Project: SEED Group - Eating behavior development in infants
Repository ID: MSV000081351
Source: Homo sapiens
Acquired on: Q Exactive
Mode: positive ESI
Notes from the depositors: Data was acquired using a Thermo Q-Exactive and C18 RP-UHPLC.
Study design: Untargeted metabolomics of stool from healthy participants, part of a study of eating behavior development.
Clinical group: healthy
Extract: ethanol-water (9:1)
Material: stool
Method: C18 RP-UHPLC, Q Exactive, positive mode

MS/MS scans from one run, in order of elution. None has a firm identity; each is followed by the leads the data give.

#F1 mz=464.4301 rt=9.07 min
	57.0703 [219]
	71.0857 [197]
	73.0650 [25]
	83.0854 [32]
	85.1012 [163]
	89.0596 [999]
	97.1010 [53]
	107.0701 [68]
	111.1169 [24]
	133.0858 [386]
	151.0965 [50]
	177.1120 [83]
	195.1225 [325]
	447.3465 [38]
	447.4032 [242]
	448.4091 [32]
[M+NH4]+ of C26H54O5; a weak lead is 2-[2-[2-(2-octadecoxyethoxy)ethoxy]ethoxy]ethanol, CCCCCCCCCCCCCCCCCCOCCOCCOCCOCCO or something close to it. Likely class: Organooxygen compounds. Estimated probability 0.68.
Ranked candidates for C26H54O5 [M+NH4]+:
  2-[2-[2-(2-octadecoxyethoxy)ethoxy]ethoxy]ethanol, CCCCCCCCCCCCCCCCCCOCCOCCOCCOCCO: 0.68
  not listed: 0.32
Fragment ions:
  57.0703: C4H9+
  71.0857: C5H11+
  85.1012: C6H13+
  97.1010: C7H13+
  107.0701: C4H11O3+
  151.0965: C6H15O4+
  195.1225: C8H19O5+
  447.4032: C26H55O5+ (NH3 lost)

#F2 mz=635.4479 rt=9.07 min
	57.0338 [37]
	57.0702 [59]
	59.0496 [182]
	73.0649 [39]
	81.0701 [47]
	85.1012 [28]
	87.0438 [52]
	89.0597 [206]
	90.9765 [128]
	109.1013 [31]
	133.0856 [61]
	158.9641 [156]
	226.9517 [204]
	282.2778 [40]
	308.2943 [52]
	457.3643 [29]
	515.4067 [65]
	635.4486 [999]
Fragments with one fitting formula: 109.1013 C8H13+, 89.0597 C4H9O2+, 87.0438 C4H7O2+, 85.1012 C6H13+, 81.0701 C6H9+, 73.0649 C4H9O+, 59.0496 C3H7O+, 57.0702 C4H9+, 57.0338 C3H5O+. Commonly read as 89.0597 (polyethylene glycol unit), though other structures fit.

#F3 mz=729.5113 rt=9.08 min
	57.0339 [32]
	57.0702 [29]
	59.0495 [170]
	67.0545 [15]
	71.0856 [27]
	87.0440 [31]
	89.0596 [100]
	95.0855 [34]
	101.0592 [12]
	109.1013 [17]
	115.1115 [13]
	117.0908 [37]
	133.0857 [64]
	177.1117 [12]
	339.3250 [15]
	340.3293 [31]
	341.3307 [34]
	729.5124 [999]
Likely formula C38H74O11 ([M+Na]+, ion C38H74NaO11+). Another ion of the same compound would help confirm this. Estimated probability 0.85.
Fragment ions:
  57.0339: C3H5O+
  57.0702: C4H9+
  59.0495: C3H7O+
  67.0545: C5H7+
  71.0856: C5H11+
  87.0440: C4H7O2+
  95.0855: C7H11+
  101.0592: C5H9O2+
  109.1013: C8H13+
  115.1115: C7H15O+
  117.0908: C6H13O2+
  339.3250: C22H43O2+
  729.5124: C38H74NaO11+ precursor

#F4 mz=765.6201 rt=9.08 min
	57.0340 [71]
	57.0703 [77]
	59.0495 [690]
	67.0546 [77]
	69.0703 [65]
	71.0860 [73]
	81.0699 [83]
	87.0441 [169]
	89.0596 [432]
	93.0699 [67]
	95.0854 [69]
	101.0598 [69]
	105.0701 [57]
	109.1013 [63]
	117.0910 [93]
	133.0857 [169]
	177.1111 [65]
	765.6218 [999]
Ion formula probably C44H86NaO8+. Another ion of the same compound would help confirm this. Estimated probability 0.62.
Fragment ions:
  57.0340: C3H5O+
  57.0703: C4H9+
  59.0495: C3H7O+
  67.0546: C5H7+
  69.0703: C5H9+
  71.0860: C5H11+
  81.0699: C6H9+
  87.0441: C4H7O2+
  93.0699: C7H9+
  95.0854: C7H11+
  101.0598: C5H9O2+
  105.0701: C8H9+
  109.1013: C8H13+
  117.0910: C6H13O2+
  765.6218: C44H86NaO8+ precursor

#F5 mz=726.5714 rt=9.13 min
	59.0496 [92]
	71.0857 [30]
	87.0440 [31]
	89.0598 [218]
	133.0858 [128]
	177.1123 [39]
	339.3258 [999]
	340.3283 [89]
Likely formula C38H76O11 ([M+NH4]+, ion C38H80NO11+). Estimated probability 0.74.
Ranked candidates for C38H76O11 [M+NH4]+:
  CCCCCCCCC=CCCCCCCCCOCCOCCOCCOCCOCCOCCOCCOCCOCCOCCO: 0.23
  CCCCCCCCCCCCCCCCCCCC(=O)OCCOCCOCCOCCOCCOCCOCCOCCOCCO (in silico): 0.11
  not listed: 0.66
Fragment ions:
  59.0496: C3H7O+
  339.3258: C22H43O2+

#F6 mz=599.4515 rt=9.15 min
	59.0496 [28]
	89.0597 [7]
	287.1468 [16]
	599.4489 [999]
Ion formula probably C32H64NaO8+. This scan alone may not settle the call. Estimated probability 0.66.
Fragment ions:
  59.0496: C3H7O+
  287.1468: C12H24NaO6+
  599.4489: C32H64NaO8+ precursor

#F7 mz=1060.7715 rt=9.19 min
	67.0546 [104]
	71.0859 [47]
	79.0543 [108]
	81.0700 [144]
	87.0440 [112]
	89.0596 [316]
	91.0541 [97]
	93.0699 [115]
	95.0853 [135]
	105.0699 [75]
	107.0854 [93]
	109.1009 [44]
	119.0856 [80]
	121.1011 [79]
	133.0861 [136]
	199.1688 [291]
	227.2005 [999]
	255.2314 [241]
Likely formula C54H106O18 ([M+NH4]+, ion C54H110NO18+). This scan alone may not settle the call. Estimated probability 0.70.
Ranked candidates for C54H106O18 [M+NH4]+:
  CCCCCCCCCCCC(=O)OCCOCCOCCOCCOCCOCCOCCOCCOCCOCCOCCOCCOCCOCCOCCOC(=O)CCCCCCCCCCC (in silico): 0.08
  CCCCCCCCCCCCCC(=O)OCCOCCOCCOCCOCCOCCOCCOCCOCCOCCOCCOCCOCCOCCOCCOC(=O)CCCCCCCCC (in silico): 0.03
  not listed: 0.89
Fragment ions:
  67.0546: C5H7+
  71.0859: C5H11+
  79.0543: C6H7+
  81.0700: C6H9+
  87.0440: C4H7O2+
  89.0596: C4H9O2+
  91.0541: C7H7+
  93.0699: C7H9+
  95.0853: C7H11+
  105.0699: C8H9+
  107.0854: C8H11+
  109.1009: C8H13+
  119.0856: C9H11+
  121.1011: C9H13+
  199.1688: C12H23O2+
  227.2005: C14H27O2+
  255.2314: C16H31O2+

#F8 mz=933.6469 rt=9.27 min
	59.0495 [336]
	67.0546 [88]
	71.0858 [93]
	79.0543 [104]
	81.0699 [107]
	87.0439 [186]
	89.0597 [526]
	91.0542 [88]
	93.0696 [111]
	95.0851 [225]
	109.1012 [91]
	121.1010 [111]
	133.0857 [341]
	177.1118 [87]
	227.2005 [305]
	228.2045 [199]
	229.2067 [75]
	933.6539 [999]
Fragments with one fitting formula: 121.1010 C9H13+, 109.1012 C8H13+, 95.0851 C7H11+, 93.0696 C7H9+, 91.0542 C7H7+, 89.0597 C4H9O2+, 87.0439 C4H7O2+, 81.0699 C6H9+, 79.0543 C6H7+, 71.0858 C5H11+, 67.0546 C5H7+, 59.0495 C3H7O+. Commonly read as 91.0542 (benzyl or tropylium), 89.0597 (polyethylene glycol unit), though other structures fit.

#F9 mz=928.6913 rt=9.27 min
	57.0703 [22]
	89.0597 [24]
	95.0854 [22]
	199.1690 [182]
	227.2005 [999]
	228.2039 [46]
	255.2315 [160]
[M+NH4]+ of C48H94O15; a weak lead is CCCCCCCCCCCC(=O)OCCOCCOCCOCCOCCOCCOCCOCCOCCOCCOCCOCCOC(=O)CCCCCCCCCCC or something close to it. Likely class: Glycerolipids. Estimated probability 0.54.
Ranked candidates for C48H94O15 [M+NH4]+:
  CCCCCCCCCCCC(=O)OCCOCCOCCOCCOCCOCCOCCOCCOCCOCCOCCOCCOC(=O)CCCCCCCCCCC: 0.54
  CCCCCCCCCCCCCC(=O)OCCOCCOCCOCCOCCOCCOCCOCCOCCOCCOCCOCCOC(=O)CCCCCCCCC (in silico): 0.05
  not listed: 0.41
Fragment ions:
  199.1690: C12H23O2+
  227.2005: C14H27O2+
  255.2315: C16H31O2+

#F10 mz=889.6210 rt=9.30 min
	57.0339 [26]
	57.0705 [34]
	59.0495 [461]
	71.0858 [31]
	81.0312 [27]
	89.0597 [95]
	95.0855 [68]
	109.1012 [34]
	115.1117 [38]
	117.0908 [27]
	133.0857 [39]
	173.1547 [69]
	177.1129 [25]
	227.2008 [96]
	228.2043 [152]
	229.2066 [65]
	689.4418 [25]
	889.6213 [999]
[M+Na]+ of C46H90O14; a weak lead is CCCCCCCCCCCC(=O)OCCOCCOCCOCCOCCOCCOCCOCCOCCOCCOCCOC(=O)CCCCCCCCCCC or something close to it. This scan alone may not settle the call. Estimated probability 0.51.
Ranked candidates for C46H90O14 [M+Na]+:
  CCCCCCCCCCCC(=O)OCCOCCOCCOCCOCCOCCOCCOCCOCCOCCOCCOC(=O)CCCCCCCCCCC: 0.51
  not listed: 0.49
Fragment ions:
  57.0339: C3H5O+
  57.0705: C4H9+
  59.0495: C3H7O+
  71.0858: C5H11+
  81.0312: C3H6NaO+
  89.0597: C4H9O2+
  95.0855: C7H11+
  109.1012: C8H13+
  115.1117: C7H15O+
  117.0908: C6H13O2+
  177.1129: C8H17O4+
  227.2008: C14H27O2+
  689.4418: C34H66NaO12+
  889.6213: C46H90NaO14+ precursor

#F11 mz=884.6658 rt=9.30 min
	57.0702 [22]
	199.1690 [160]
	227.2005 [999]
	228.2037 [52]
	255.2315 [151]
Likely formula C46H90O14 ([M+NH4]+, ion C46H94NO14+). Estimated probability 0.95.
Ranked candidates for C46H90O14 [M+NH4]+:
  CCCCCCCCCCCC(=O)OCCOCCOCCOCCOCCOCCOCCOCCOCCOCCOCCOC(=O)CCCCCCCCCCC: 0.30
  CCCCCCCCCCCCCC(=O)OCCOCCOCCOCCOCCOCCOCCOCCOCCOCCOCCOC(=O)CCCCCCCCC (in silico): 0.08
  not listed: 0.62
Fragment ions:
  199.1690: C12H23O2+
  227.2005: C14H27O2+
  255.2315: C16H31O2+

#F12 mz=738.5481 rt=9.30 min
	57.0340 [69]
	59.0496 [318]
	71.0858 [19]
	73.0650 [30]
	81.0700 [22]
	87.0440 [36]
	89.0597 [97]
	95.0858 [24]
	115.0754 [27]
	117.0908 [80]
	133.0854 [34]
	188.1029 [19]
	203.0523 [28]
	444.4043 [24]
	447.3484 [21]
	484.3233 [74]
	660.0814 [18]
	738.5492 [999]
Tentatively the lipid HexCer 34:1;O3 (C40H77NO9, [M+Na]+). Another ion of the same compound would help confirm this. Estimated probability 0.67.
Fragment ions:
  57.0340: C3H5O+
  59.0496: C3H7O+
  71.0858: C5H11+
  73.0650: C4H9O+
  81.0700: C6H9+
  87.0440: C4H7O2+
  95.0858: C7H11+
  115.0754: C6H11O2+
  117.0908: C6H13O2+
  203.0523: C6H12NaO6+
  444.4043: C26H54NO4+
  484.3233: C24H47NNaO7+
  738.5492: C40H77NNaO9+ precursor

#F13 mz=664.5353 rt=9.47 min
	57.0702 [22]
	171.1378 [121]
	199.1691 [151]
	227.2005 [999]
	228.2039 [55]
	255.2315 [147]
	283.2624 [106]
[M+NH4]+ of C36H70O9; a weak lead is CCCCCCCCCCCCCCCC(=O)OCCOCCOCCOCCOCCOCCOC(=O)CCCCCCC or something close to it. Likely class: Fatty Acyls. Estimated probability 0.52.
Ranked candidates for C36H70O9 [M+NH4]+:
  CCCCCCCCCCCCCCCC(=O)OCCOCCOCCOCCOCCOCCOC(=O)CCCCCCC: 0.29
  CCCCCCCCCCCC(=O)OCCOCCOCCOCCOCCOCCOC(=O)CCCCCCCCCCC: 0.28
  CCCCCCCCCCCCCC(=O)OCCOCCOCCOCCOCCOCCOC(=O)CCCCCCCCC (in silico): 0.04
  not listed: 0.39
Fragment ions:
  171.1378: C10H19O2+
  199.1691: C12H23O2+
  227.2005: C14H27O2+
  255.2315: C16H31O2+
  283.2624: C18H35O2+

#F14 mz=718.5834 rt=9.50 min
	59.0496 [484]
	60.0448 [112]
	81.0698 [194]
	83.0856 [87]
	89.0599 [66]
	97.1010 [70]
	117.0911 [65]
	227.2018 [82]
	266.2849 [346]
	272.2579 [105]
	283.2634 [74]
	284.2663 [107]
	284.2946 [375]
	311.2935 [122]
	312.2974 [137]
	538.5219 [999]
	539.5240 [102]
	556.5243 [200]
Ion formula C40H80NO9+; adduct and structure open. Estimated probability 1.00.
Fragment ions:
  59.0496: C3H7O+
  60.0448: C2H6NO+
  81.0698: C6H9+
  83.0856: C6H11+
  97.1010: C7H13+
  117.0911: C6H13O2+
  266.2849: C18H36N+
  272.2579: C16H34NO2+
  283.2634: C18H35O2+
  284.2946: C18H38NO+
  311.2935: C20H39O2+
